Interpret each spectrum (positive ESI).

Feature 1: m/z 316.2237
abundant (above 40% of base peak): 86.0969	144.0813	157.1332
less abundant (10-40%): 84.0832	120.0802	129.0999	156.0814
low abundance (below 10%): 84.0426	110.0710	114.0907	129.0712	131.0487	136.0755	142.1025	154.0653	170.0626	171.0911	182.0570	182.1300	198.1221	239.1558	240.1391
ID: Likely formula C15H29N3O4 ([M+H]+, ion C15H30N3O4+). Elutes at 176 s.
Assigned peaks: 86.0969 = C5H12N+ | 110.0710 = C5H8N3+ | 114.0907 = C6H12NO+ | 120.0802 = C8H10N+ | 131.0487 = C9H7O+ | 136.0755 = C8H10NO+ | 144.0813 = C10H10N+ | 154.0653 = C11H8N+ | 156.0814 = C11H10N+ | 157.1332 = C8H17N2O+ | 171.0911 = C11H11N2+

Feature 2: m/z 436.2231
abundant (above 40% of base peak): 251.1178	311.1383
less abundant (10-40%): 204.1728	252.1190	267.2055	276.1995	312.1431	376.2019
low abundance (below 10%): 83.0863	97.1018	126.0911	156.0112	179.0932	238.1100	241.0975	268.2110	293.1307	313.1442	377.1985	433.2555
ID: Best ion formula, uncertain: C25H30N3O4+. Elutes at 311 s.

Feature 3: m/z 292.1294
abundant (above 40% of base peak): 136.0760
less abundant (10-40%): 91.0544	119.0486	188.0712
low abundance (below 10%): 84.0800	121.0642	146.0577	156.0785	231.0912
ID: Likely formula C14H17N3O4 ([M+H]+, ion C14H18N3O4+). Elutes at 92 s.
Assigned peaks: 91.0544 = C7H7+ | 119.0486 = C8H7O+ | 136.0760 = C8H10NO+ | 188.0712 = C11H10NO2+

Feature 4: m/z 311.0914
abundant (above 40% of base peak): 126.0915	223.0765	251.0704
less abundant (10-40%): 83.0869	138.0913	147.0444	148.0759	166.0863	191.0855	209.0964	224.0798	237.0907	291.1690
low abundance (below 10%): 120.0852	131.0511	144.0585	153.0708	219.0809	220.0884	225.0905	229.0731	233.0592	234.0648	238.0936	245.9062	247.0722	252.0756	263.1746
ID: Likely formula C18H14O5 ([M+H]+, ion C18H15O5+). Elutes at 215 s.
Assigned peaks: 147.0444 = C9H7O2+ | 153.0708 = C12H9+ | 191.0855 = C15H11+ | 209.0964 = C15H13O+ | 219.0809 = C16H11O+ loss of C2H4O4 | 223.0765 = C15H11O2+ loss of C3H4O3 | 225.0905 = C15H13O2+ loss of C3H2O3 | 233.0592 = C16H9O2+ loss of C2H6O3 | 237.0907 = C16H13O2+ loss of C2H2O3 | 251.0704 = C16H11O3+ loss of C2H4O2

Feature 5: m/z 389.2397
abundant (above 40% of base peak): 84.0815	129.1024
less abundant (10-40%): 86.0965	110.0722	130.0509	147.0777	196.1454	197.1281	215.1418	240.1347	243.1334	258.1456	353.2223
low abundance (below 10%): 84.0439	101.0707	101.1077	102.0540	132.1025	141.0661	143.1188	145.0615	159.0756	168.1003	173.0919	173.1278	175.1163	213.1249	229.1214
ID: Likely formula C17H32N4O6 ([M+H]+, ion C17H33N4O6+). Elutes at 26 s.
Assigned peaks: 84.0439 = C4H6NO+ | 84.0815 = C5H10N+ | 86.0965 = C5H12N+ | 101.0707 = C4H9N2O+ | 101.1077 = C5H13N2+ | 110.0722 = C5H8N3+ | 129.1024 = C6H13N2O+ | 130.0509 = C5H8NO3+ | 132.1025 = C6H14NO2+ | 141.0661 = C6H9N2O2+ | 143.1188 = C7H15N2O+ | 145.0615 = C5H9N2O3+ | 173.0919 = C7H13N2O3+ | 173.1278 = C8H17N2O2+ | 196.1454 = C10H18N3O+ | 197.1281 = C10H17N2O2+ | 240.1347 = C11H18N3O3+ | 243.1334 = C11H19N2O4+ | 258.1456 = C11H20N3O4+
Structure candidates for C17H32N4O6 [M+H]+, most likely first: Lys-Glu-Ile, CCC(C)C(NC(=O)C(CCC(=O)O)NC(=O)C(N)CCCCN)C(=O)O (0.08) | Lys-Glu-Leu, CC(C)CC(NC(=O)C(CCC(=O)O)NC(=O)C(N)CCCCN)C(=O)O (0.08) | none of these (0.84)

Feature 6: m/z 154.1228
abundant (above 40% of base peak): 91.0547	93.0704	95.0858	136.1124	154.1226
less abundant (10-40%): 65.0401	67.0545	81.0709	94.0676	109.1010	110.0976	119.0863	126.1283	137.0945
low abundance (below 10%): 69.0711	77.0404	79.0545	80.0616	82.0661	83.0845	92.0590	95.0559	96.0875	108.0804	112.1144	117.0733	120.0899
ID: Tentatively gabapentin, NCC1(CC(=O)O)CCCCC1 (C9H17NO2, [M+H-H2O]+). Elutes at 66 s.
Assigned peaks: 67.0545 = C5H7+ loss of C4H9NO | 79.0545 = C6H7+ loss of C3H9NO | 81.0709 = C6H9+ loss of C3H7NO | 82.0661 = C5H8N+ loss of C4H8O | 91.0547 = C7H7+ loss of C2H9NO | 93.0704 = C7H9+ loss of C2H7NO | 95.0858 = C7H11+ loss of C2H5NO | 108.0804 = C7H10N+ loss of C2H6O | 109.1010 = C8H13+ loss of CH3NO | 119.0863 = C9H11+ loss of H2O + NH3 | 126.1283 = C8H16N+ loss of CO | 136.1124 = C9H14N+ loss of H2O | 154.1226 = C9H16NO+ (precursor)
Structure candidates for C9H17NO2 [M+H-H2O]+, most likely first: gabapentin, NCC1(CC(=O)O)CCCCC1 (0.67) | none of these (0.33)

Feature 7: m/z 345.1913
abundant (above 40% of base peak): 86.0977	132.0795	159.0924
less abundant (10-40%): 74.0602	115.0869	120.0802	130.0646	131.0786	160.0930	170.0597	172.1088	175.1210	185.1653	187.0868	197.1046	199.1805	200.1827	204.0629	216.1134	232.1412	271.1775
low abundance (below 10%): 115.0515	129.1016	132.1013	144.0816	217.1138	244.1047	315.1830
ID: Small ions: 159.0924 C10H11N2+, 115.0869 C5H11N2O+, 74.0602 C3H8NO+. Often a marker: 159.0924 (tryptophan immonium); isomers are possible. Elutes at 188 s.

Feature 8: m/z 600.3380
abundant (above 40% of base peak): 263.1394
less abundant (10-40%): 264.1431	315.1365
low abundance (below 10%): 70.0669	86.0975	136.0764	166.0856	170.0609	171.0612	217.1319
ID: Best ion formula, uncertain: C31H46N5O7+. Elutes at 273 s.
Assigned peaks: 86.0975 = C5H12N+ | 136.0764 = C8H10NO+ | 170.0609 = C11H8NO+ | 263.1394 = C14H19N2O3+ | 315.1365 = C20H17N3O+•

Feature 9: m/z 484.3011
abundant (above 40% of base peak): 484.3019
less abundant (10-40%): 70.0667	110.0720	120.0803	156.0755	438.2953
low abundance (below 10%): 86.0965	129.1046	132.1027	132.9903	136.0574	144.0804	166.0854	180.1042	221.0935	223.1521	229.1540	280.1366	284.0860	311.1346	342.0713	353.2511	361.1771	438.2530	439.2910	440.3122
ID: Mass differences fit CO2 to 440.3122, CH2O2 to 438.2953. Small ions: 86.0965 C5H12N+. Often a marker: 86.0965 (leucine or isoleucine immonium); isomers are possible. Elutes at 224 s.

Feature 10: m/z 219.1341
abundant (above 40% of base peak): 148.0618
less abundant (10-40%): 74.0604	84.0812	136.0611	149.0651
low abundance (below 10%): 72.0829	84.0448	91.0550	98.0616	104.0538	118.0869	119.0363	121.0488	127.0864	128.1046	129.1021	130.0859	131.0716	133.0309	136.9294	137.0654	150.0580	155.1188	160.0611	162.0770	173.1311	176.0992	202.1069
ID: Best ion formula, uncertain: C9H19N2O4+. A better scan would help confirm this. Elutes at 21 s.

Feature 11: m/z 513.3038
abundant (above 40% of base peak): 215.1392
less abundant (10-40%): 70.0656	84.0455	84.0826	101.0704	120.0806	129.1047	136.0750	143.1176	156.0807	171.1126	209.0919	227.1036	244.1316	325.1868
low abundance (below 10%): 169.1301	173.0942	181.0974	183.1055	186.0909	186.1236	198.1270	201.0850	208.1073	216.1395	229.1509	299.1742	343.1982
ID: Likely formula C23H40N6O7 ([M+H]+, ion C23H41N6O7+). A better scan would help confirm this. Elutes at 167 s.
Assigned peaks: 70.0656 = C4H8N+ | 84.0455 = C4H6NO+ | 101.0704 = C4H9N2O+ | 120.0806 = C8H10N+ | 136.0750 = C8H10NO+ | 143.1176 = C7H15N2O+ | 156.0807 = C11H10N+ | 171.1126 = C8H15N2O2+ | 181.0974 = C9H13N2O2+ | 186.0909 = C12H12NO+ | 186.1236 = C8H16N3O2+ | 198.1270 = C14H16N+ | 209.0919 = C10H13N2O3+ | 215.1392 = C10H19N2O3+ | 216.1395 = C14H18NO+ | 325.1868 = C15H25N4O4+ | 343.1982 = C15H27N4O5+

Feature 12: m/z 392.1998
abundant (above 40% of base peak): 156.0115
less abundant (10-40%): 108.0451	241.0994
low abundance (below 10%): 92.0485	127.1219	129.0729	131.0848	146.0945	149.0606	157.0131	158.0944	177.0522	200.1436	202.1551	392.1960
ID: Tentatively CC(C)CN(CC(O)C(N)Cc1ccccc1)S(=O)(=O)c1ccc(N)cc1 or a related isomer (C20H29N3O3S, [M+H]+). Class: Benzene and substituted derivatives. Elutes at 241 s.
Assigned peaks: 108.0451 = C6H6NO+ | 149.0606 = C9H9O2+ | 156.0115 = C6H6NO2S+ | 200.1436 = C14H18N+ | 202.1551 = C9H20N3O2+
Structure candidates for C20H29N3O3S [M+H]+, most likely first: CC(C)CN(CC(O)C(N)Cc1ccccc1)S(=O)(=O)c1ccc(N)cc1 (0.42) | none of these (0.58)

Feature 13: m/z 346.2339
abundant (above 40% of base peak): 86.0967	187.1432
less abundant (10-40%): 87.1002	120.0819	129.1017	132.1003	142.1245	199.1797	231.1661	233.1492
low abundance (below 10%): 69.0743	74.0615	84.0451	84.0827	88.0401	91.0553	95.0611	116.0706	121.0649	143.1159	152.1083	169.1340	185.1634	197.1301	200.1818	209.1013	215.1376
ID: Best ion formula, uncertain: C16H32N3O5+. This spectrum alone may not be enough to confirm it. Elutes at 183 s.
Assigned peaks: 84.0451 = C4H6NO+ | 86.0967 = C5H12N+ | 88.0401 = C3H6NO2+ | 91.0553 = C7H7+ | 95.0611 = C5H7N2+ | 116.0706 = C5H10NO2+ | 120.0819 = C8H10N+ | 121.0649 = C8H9O+ | 129.1017 = C6H13N2O+ | 169.1340 = C9H17N2O+ | 233.1492 = C10H21N2O4+

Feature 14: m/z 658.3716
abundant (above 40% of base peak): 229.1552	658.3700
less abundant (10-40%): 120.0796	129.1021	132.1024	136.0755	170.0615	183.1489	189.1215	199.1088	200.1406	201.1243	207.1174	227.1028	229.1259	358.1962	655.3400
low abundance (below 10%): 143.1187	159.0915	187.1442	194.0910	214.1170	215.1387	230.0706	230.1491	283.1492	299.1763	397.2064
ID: Small ions: 159.0915 C10H11N2+, 136.0755 C8H10NO+, 132.1024 C6H14NO2+, 129.1021 C6H13N2O+. Often a marker: 159.0915 (tryptophan immonium), 136.0755 (tyrosine immonium); isomers are possible. Elutes at 211 s.

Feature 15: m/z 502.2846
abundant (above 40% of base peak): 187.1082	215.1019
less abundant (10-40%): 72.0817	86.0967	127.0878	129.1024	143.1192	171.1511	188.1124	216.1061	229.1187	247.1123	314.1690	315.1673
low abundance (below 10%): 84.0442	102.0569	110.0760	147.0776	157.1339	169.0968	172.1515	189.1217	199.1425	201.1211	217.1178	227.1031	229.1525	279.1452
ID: Small ions: 157.1339 C8H17N2O+, 129.1024 C6H13N2O+, 86.0967 C5H12N+, 84.0442 C4H6NO+. Elutes at 155 s.

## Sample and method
Species: Homo sapiens
Mass spectrometer: maXis
Preparation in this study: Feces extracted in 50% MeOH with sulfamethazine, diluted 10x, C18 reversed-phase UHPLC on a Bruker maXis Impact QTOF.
Treatment: with buffer
Extract: 50% methanol
Method: C18 RP-UHPLC, Bruker maXis Impact
Material: feces
Clinical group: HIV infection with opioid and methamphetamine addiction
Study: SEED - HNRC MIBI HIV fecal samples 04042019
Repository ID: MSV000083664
